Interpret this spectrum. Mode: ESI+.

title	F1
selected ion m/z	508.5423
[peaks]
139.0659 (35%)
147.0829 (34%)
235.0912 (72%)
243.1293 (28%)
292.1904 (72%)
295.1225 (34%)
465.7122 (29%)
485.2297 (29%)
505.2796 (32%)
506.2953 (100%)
Best ion formula, uncertain: C34H70NO+. A better scan would help confirm this. RT = 420 s

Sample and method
Organism or sample type: Cyanobacteria
MS platform: maXis
Preparation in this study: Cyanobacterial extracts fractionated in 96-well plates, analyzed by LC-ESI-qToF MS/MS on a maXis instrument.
Method: LC-ESI-qToF MS/MS, maXis
Study: Cyanobacteria
Accession: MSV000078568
